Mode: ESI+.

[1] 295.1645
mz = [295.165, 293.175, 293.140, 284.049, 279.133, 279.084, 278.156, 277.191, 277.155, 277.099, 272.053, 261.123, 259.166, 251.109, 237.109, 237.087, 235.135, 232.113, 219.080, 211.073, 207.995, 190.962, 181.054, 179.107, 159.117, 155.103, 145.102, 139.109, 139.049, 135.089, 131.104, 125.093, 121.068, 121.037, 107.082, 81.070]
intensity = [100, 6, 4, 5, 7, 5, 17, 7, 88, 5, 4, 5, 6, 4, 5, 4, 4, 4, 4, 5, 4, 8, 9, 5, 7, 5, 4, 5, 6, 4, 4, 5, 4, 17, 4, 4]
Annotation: C15H23N2O4+; most likely C15H22N2O4 as [M+H]+. No structure assigned. A better scan would help confirm this. Estimated probability 0.79. Elutes at 172 s.
Assigned peaks: 81.070 = C6H9+ | 107.082 = C3H11N2O2+ | 139.049 = C6H7N2O2+ | 145.102 = C11H13+ | 159.117 = C12H15+ | 179.107 = C11H15O2+ | 237.087 = C11H13N2O4+ (C4H10 lost) | 237.109 = C13H17O4+ (C2H6N2 lost) | 261.123 = C14H17N2O3+ (CH6O lost) | 277.155 = C15H21N2O3+ (H2O lost) | 279.133 = C14H19N2O4+ (CH4 lost) | 295.165 = C15H23N2O4+ (precursor)

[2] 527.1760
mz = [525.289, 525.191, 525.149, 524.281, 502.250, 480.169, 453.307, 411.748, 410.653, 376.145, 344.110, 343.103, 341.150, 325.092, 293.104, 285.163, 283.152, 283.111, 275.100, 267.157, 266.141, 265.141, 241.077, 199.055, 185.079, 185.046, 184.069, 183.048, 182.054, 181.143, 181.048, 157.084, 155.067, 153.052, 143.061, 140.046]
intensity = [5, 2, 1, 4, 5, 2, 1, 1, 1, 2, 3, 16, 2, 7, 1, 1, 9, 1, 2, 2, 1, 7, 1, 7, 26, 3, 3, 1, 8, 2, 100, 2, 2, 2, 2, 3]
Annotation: Tentatively COc1cc(C(=O)OCC2OC(Oc3cc(OC)c(OC)c(OC)c3)C(O)C(O)C2O)cc(OC)c1O or a related isomer (C24H30O13, [M+H]+). Estimated probability 0.52. Elutes at 173 s.
Assigned peaks: 181.048 = C9H9O4+ | 185.079 = C9H13O4+ | 265.141 = C15H21O4+ | 283.152 = C15H23O5+ | 325.092 = C15H17O8+ | 343.103 = C15H19O9+
Candidates for C24H30O13 [M+H]+, with the chance of each: COc1cc(C(=O)OCC2OC(Oc3cc(OC)c(OC)c(OC)c3)C(O)C(O)C2O)cc(OC)c1O (12%) | COc1cc(OC)c(OC2OC(COC(=O)c3cc(OC)c(O)c(OC)c3)C(O)C(O)C2O)c(OC)c1 (in silico) (4%) | other (84%)

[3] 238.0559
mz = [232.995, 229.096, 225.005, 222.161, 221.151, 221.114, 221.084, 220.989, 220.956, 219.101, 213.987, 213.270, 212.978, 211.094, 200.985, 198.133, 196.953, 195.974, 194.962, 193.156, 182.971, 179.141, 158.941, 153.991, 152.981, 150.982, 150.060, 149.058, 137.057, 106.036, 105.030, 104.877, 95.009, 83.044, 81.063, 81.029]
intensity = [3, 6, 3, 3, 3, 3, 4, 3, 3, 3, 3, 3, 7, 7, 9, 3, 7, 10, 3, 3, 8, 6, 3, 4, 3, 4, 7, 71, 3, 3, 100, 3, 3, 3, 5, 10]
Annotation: Formula: undetermined. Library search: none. Elutes at 177 s.

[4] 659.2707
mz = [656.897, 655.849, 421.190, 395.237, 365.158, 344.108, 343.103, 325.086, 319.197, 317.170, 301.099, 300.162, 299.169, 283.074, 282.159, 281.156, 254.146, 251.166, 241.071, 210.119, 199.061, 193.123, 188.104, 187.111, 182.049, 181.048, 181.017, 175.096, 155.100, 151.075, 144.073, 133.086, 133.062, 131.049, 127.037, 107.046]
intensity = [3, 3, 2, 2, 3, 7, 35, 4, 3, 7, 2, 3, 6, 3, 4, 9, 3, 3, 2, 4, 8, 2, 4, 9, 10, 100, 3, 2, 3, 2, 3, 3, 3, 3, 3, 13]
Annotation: C34H43O13+; most likely C34H42O13 as [M+H]+. No structure assigned. Estimated probability 0.87. Elutes at 183 s.
Assigned peaks: 181.048 = C9H9O4+ | 187.111 = C13H15O+ | 199.061 = C9H11O5+ | 281.156 = C12H25O7+ | 299.169 = C12H27O8+ | 317.170 = C19H25O4+ | 343.103 = C15H19O9+
Candidates for C34H42O13 [M+H]+, with the chance of each: COc1cc(C(=O)OCC2OC(OC(CCc3ccc(O)cc3)CC(O)CCc3ccc(O)cc3)C(O)C(O)C2O)cc(OC)c1O (in silico) (17%) | other (83%)

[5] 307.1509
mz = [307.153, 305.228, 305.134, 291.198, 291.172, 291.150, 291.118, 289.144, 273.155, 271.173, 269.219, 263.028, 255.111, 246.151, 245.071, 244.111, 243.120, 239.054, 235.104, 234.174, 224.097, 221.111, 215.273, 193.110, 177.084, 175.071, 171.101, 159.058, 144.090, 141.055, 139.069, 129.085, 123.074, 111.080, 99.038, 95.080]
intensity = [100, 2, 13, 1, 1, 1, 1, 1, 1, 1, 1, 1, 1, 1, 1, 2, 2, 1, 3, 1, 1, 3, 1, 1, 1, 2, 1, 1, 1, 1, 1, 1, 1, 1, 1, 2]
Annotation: Ion formula probably C15H24NaO5+. Elutes at 170 s.

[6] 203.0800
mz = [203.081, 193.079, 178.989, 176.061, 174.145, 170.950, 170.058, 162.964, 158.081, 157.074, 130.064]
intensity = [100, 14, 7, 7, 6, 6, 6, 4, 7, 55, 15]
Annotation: Composition C11H11N2O2+; not identified further. A better scan would help confirm this. Estimated probability 0.98. Elutes at 174 s.
Assigned peaks: 130.064 = C9H8N+ (C2H3NO2 lost) | 157.074 = C10H9N2+ (CH2O2 lost) | 203.081 = C11H11N2O2+ (precursor)
Candidates for C11H10N2O2 [M+H]+, with the chance of each: Imino-tryptophan, N=C(Cc1c[nH]c2ccccc12)C(=O)O (10%) | other (90%)

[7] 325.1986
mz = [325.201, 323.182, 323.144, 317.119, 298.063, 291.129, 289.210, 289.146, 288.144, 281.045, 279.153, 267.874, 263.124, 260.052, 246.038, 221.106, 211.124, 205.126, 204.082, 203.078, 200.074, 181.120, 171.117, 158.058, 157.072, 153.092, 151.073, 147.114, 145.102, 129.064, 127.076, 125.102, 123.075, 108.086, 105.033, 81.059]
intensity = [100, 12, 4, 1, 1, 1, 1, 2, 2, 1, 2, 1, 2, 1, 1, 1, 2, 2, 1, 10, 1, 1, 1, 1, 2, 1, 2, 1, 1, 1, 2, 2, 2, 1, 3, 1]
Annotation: Ion formula probably C16H30NaO5+. A better scan would help confirm this. Elutes at 175 s.

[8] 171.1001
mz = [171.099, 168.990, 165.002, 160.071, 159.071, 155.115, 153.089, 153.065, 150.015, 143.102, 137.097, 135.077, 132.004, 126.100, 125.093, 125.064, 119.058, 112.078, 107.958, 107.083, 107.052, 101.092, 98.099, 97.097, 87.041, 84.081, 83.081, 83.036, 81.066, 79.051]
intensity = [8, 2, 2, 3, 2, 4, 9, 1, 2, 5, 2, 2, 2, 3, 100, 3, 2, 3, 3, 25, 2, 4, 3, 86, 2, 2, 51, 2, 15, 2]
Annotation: Composition C9H15O3+; not identified further. A better scan would help confirm this. Some main peaks are unassigned, so the spectrum may be mixed. Elutes at 169 s.

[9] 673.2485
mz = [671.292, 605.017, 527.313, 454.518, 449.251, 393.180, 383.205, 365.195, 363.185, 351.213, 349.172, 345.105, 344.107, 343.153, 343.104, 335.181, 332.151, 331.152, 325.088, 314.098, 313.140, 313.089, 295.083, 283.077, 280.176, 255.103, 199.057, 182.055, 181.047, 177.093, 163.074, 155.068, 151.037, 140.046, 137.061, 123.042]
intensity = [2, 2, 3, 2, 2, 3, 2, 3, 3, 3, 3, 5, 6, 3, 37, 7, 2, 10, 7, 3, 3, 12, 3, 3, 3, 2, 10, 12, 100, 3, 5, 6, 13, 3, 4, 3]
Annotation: C34H41O14+; most likely C34H40O14 as [M+H]+. No structure assigned. Class: Tannins. Estimated probability 0.84. Elutes at 178 s.
Assigned peaks: 151.037 = C8H7O3+ | 163.074 = C10H11O2+ | 181.047 = C9H9O4+ | 313.089 = C14H17O8+ | 331.152 = C19H23O5+ | 343.104 = C15H19O9+

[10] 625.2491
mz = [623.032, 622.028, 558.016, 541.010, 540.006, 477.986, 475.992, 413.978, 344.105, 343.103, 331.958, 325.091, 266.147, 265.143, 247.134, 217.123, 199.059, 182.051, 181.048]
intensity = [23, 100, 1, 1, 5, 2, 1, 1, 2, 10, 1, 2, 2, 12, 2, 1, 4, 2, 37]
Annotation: Ion formula probably C30H41O14+. Some main peaks are unassigned, so the spectrum may be mixed. Elutes at 172 s.

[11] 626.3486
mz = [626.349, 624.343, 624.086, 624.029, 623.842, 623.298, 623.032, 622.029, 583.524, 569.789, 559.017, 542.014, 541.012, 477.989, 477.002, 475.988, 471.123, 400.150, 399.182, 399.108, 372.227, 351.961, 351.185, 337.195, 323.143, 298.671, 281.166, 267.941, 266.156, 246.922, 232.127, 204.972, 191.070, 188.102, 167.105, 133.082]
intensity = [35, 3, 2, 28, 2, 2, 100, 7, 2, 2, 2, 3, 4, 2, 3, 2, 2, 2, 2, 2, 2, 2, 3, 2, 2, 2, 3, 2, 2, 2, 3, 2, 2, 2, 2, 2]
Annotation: Ion formula probably C32H52NO11+. A better scan would help confirm this. Some main peaks are unassigned, so the spectrum may be mixed. Elutes at 181 s.

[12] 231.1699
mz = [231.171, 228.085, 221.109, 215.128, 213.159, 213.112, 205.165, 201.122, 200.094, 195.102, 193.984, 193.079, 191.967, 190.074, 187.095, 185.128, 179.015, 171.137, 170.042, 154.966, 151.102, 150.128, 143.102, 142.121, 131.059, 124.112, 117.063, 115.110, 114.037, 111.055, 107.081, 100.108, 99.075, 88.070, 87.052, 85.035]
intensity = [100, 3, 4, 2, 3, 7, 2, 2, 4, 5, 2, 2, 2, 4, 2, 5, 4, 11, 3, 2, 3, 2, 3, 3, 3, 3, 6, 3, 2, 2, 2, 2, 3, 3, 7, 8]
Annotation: Ion formula probably C11H23N2O3+. This spectrum alone may not be enough to confirm it. Elutes at 174 s.

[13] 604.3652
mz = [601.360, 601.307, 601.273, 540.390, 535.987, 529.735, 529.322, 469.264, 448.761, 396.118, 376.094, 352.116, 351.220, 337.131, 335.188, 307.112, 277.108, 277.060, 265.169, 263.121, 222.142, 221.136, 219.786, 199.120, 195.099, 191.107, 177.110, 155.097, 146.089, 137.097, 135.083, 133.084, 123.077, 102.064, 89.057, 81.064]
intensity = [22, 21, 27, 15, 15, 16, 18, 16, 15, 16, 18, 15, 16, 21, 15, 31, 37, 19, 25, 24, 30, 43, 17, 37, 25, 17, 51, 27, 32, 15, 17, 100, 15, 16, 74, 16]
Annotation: Low-mass fragments fit 137.097 C9H13O+, 102.064 C3H8N3O+. Formula: undetermined. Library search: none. Elutes at 181 s.

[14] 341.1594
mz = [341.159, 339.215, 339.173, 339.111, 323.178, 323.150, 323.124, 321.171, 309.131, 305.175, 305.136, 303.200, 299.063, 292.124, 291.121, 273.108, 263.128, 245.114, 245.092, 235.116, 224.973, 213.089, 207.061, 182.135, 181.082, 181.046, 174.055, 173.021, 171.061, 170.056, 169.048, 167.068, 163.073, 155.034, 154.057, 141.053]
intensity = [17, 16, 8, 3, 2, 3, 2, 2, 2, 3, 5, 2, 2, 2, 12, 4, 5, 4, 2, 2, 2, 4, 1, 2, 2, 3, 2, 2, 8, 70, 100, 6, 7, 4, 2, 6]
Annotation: C17H25O7+; most likely C17H24O7 as [M+H]+. No structure assigned. Estimated probability 0.84. Elutes at 170 s.
Assigned peaks: 141.053 = C7H9O3+ | 169.048 = C8H9O4+ | 213.089 = C14H13O2+ | 245.114 = C15H17O3+ (C2H8O4 lost) | 263.128 = C15H19O4+ (C2H6O3 lost) | 291.121 = C16H19O5+ (CH6O2 lost) | 305.136 = C17H21O5+ (2 H2O lost) | 341.159 = C17H25O7+ (precursor)

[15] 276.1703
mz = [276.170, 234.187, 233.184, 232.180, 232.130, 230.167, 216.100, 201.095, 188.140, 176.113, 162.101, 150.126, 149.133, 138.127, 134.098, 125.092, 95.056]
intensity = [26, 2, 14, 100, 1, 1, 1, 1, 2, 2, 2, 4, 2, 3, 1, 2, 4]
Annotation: Composition C15H22N3O2+; not identified further. A better scan would help confirm this. Estimated probability 0.93. Elutes at 174 s.
Assigned peaks: 150.126 = C10H16N+ | 232.180 = C14H22N3+ (CO2 lost) | 276.170 = C15H22N3O2+ (precursor)
Candidates for C15H21N3O2 [M+H]+, with the chance of each: CCCCCc1cccn1C(Cc1cnc[nH]1)C(=O)O (in silico) (10%) | other (90%)

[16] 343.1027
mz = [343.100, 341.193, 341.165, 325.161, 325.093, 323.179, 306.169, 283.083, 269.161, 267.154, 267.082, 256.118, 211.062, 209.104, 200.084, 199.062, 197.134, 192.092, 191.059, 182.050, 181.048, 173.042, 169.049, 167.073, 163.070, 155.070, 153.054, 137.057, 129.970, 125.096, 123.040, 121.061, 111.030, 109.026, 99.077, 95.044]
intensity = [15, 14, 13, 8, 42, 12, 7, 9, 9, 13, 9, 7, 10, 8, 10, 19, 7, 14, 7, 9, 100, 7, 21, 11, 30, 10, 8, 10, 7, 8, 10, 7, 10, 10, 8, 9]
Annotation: Ion formula probably C15H19O9+. A better scan would help confirm this. Estimated probability 0.77. Elutes at 172 s.
Assigned peaks: 111.030 = C2H7O5+ | 125.096 = C8H13O+ | 153.054 = C8H9O3+ | 155.070 = C8H11O3+ | 169.049 = C8H9O4+ | 173.042 = C7H9O5+ | 181.048 = C9H9O4+ | 283.083 = C13H15O7+ (C2H4O2 lost) | 325.093 = C15H17O8+ (H2O lost) | 343.100 = C15H19O9+ (precursor)

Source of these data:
Organism: Homo sapiens
Mass spectrometer: maXis
Run details: material: skin; clinical group: healthy
Data set: DrugMetabolism
